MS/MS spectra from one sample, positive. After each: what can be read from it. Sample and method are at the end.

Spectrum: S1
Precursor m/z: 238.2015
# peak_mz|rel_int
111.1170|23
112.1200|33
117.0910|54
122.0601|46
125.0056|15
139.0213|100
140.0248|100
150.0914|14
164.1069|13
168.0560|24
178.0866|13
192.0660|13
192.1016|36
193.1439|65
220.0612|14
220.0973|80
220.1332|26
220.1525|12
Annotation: Mass differences fit C2H7N to 193.1439. Best ion formula, uncertain: C11H28NO4+. The call may need more than this one scan. It comes off at 200 s.

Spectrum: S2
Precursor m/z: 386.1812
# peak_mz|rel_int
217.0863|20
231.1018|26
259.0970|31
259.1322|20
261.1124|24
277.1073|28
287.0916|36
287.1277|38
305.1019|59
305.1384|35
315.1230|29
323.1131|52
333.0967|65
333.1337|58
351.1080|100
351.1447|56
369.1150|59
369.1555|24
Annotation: Mass differences fit NH3 to 369.1555, H2O + NH3 to 351.1447. Assigned ions: 351.1447 C18H23O7+, 333.1337 C18H21O6+, 323.1131 C16H19O7+, 305.1019 C16H17O6+, 287.1277 C17H19O4+, 287.0916 C16H15O5+. C18H28NO8+; most likely C18H24O8 as [M+NH4]+. No structure assigned. Confidence 0.99. It comes off at 201 s.

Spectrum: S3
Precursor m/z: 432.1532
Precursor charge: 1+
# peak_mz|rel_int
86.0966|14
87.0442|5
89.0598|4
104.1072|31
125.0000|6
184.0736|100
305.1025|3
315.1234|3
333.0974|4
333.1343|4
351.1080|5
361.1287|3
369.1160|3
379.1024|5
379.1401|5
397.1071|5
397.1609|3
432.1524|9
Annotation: Fragments with one fitting formula: 104.1072 C5H14NO+, 87.0442 C4H7O2+, 86.0966 C5H12N+. Often a marker: 104.1072 (choline); isomers are possible. Ranked ion formulas (unconfirmed): C18H27ClN3O7+ (85% of fragment height); C22H23N3NaO5+ (85% of fragment height). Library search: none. It comes off at 203 s.

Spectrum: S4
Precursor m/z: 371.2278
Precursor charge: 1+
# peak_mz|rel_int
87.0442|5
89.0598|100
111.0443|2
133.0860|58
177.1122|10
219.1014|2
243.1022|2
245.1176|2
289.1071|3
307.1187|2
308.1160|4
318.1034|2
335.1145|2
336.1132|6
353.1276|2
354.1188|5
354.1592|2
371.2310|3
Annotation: Main product ions: 177.1122 C8H17O4+, 133.0860 C6H13O3+, 89.0598 C4H9O2+. [M+H]+ of C16H34O9; best candidate, uncertain: Octaethylene glycol, OCCOCCOCCOCCOCCOCCOCCOCCO. Confidence 0.65. It comes off at 208 s.
Ranked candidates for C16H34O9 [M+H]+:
Octaethylene glycol, OCCOCCOCCOCCOCCOCCOCCOCCO: 0.65
something else: 0.35

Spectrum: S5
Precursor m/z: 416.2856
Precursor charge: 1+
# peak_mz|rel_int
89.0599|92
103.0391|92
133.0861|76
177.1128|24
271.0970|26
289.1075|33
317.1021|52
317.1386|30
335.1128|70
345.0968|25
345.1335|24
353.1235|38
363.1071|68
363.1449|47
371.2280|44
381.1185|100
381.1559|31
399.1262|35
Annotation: Mass differences fit C2H7N to 371.2280. Best ion formula, uncertain: C18H42NO9+. This scan alone may not settle the call. Some main peaks are unassigned, so the spectrum may be mixed. It comes off at 209 s.

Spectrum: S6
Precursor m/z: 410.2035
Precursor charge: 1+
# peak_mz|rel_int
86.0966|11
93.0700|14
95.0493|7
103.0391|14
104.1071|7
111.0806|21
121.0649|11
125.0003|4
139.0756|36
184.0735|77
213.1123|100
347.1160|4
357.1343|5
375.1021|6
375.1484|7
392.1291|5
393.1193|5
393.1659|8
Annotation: Mass differences fit C12H20O10 to 86.0966. Fragments with one fitting formula: 139.0756 C8H11O2+, 111.0806 C7H11O+, 93.0700 C7H9+. No formula scored well. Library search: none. It comes off at 210 s.

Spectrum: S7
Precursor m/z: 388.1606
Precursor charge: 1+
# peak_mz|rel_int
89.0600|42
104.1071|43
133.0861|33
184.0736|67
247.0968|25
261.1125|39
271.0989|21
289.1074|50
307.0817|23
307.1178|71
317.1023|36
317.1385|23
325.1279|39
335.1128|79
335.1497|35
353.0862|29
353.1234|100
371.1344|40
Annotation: Mass differences fit NH3 to 371.1344, H2O + NH3 to 353.1234. Ranked ion formulas (unconfirmed): C17H26NO9+ (80% of fragment height). Assuming C17H26NO9+: fragment formulas: 353.1234 C17H21O8+, 335.1128 C17H19O7+, 307.1178 C16H19O6+, 289.1074 C16H17O5+. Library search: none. It comes off at 214 s.

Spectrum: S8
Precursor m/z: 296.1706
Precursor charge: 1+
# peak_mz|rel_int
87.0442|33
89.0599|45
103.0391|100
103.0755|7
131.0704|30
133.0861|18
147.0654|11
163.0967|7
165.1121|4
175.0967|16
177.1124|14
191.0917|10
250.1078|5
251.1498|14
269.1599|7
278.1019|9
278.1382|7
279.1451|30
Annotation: Mass differences fit NH3 to 279.1451, CH3NO to 251.1498. Peaks explained: 103.0391 C4H7O3+, 89.0599 C4H9O2+. [M+NH4]+ of C12H22O7; best candidate, uncertain: 1,4,7,10,13,16-hexaoxacyclooctadecan-2-one, O=C1COCCOCCOCCOCCOCCO1. Confidence 0.65. It comes off at 214 s.
Ranked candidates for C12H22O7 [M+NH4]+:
1,4,7,10,13,16-hexaoxacyclooctadecan-2-one, O=C1COCCOCCOCCOCCOCCO1: 0.65
something else: 0.35

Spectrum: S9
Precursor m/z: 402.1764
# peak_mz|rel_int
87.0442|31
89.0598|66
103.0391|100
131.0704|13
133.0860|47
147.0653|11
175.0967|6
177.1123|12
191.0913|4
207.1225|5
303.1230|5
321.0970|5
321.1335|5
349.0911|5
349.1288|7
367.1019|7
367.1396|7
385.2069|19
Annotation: Fragments: 133.0860 C6H13O3+, 103.0391 C4H7O3+, 89.0598 C4H9O2+, 87.0442 C4H7O2+. Best ion formula, uncertain: C18H28NO9+. Confidence 0.60. It comes off at 215 s.

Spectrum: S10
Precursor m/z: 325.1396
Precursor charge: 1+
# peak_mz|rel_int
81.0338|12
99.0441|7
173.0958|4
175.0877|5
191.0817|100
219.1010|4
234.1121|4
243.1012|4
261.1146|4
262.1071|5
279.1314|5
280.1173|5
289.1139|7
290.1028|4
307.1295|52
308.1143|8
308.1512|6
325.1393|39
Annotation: Mass differences fit H2O to 307.1295. Main product ions: 307.1295 C15H19N2O5+, 191.0817 C10H11N2O2+, 99.0441 C5H7O2+, 81.0338 C5H5O+. [M+H]+ of C15H20N2O6; probably Quinoxalinedione + 2Methyl +, Cc1cc2[nH]c(=O)c(=O)n(CC(O)C(O)C(O)CO)c2cc1C or a near isomer. Confidence 0.77. It comes off at 219 s.
Ranked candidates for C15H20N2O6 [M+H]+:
Quinoxalinedione + 2Methyl +, Cc1cc2[nH]c(=O)c(=O)n(CC(O)C(O)C(O)CO)c2cc1C: 0.27
something else: 0.73

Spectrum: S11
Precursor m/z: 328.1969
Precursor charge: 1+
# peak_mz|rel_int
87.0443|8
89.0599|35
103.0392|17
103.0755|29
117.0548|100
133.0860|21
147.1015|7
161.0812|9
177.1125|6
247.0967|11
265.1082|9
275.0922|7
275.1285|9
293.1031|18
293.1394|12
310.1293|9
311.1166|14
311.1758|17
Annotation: Fragment formulas: 133.0860 C6H13O3+, 117.0548 C5H9O3+, 103.0755 C5H11O2+, 89.0599 C4H9O2+. Tentatively COC(=O)COCCOCCOCCOCCOCCO or a related isomer (C13H26O8, [M+NH4]+). Confidence 0.52. It comes off at 221 s.
Ranked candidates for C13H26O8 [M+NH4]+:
COC(=O)COCCOCCOCCOCCOCCO: 0.24
something else: 0.76

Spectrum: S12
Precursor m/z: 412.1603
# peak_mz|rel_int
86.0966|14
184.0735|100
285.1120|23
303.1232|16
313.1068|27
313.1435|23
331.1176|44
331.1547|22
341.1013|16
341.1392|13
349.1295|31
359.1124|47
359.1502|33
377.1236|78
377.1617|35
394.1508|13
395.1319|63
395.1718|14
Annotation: Mass differences fit H2O to 394.1508, H2O + NH3 to 377.1236. Fragments with one fitting formula: 86.0966 C5H12N+. No formula scored well. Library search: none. It comes off at 224 s.

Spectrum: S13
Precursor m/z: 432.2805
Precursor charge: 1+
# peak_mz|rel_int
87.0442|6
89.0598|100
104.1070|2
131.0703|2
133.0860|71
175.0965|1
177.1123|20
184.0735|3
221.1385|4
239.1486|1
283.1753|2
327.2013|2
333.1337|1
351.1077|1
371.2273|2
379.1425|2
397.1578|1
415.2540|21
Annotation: Mass differences fit NH3 to 415.2540. Assigned ions: 133.0860 C6H13O3+, 89.0598 C4H9O2+. Likely Nonaethylene glycol, OCCOCCOCCOCCOCCOCCOCCOCCOCCO (C18H38O10, [M+NH4]+). Confidence 0.88. It comes off at 224 s.
Ranked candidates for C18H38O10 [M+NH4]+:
Nonaethylene glycol, OCCOCCOCCOCCOCCOCCOCCOCCOCCO: 0.88
something else: 0.12

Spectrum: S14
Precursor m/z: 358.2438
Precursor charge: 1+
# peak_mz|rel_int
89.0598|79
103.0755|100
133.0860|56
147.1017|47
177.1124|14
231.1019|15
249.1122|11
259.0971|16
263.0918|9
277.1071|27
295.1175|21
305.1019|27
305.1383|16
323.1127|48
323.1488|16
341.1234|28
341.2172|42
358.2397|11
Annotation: Mass differences fit NH3 to 341.2172. Fragment formulas: 341.2172 C15H33O8+, 177.1124 C8H17O4+, 147.1017 C7H15O3+, 133.0860 C6H13O3+, 103.0755 C5H11O2+, 89.0598 C4H9O2+. Tentatively COCCOCCOCCOCCOCCOCCOCCO or a related isomer (C15H32O8, [M+NH4]+). Confidence 0.51. It comes off at 225 s.
Ranked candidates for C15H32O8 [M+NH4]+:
COCCOCCOCCOCCOCCOCCOCCO: 0.40
something else: 0.60

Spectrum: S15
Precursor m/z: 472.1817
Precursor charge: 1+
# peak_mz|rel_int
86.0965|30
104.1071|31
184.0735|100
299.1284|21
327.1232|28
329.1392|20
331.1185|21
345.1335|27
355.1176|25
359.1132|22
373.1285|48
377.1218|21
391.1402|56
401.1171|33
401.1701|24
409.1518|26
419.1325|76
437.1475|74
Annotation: Fragments with one fitting formula: 104.1071 C5H14NO+, 86.0965 C5H12N+. Often a marker: 104.1071 (choline); isomers are possible. No formula scored well. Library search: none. It comes off at 228 s.

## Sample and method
Source given for the study: Ocean Environmental Samples
Acquired on: Q Exactive
Method: Q Exactive
Data set: 220420 EcoHABMBARI0421 EnvMetabOrbi
MassIVE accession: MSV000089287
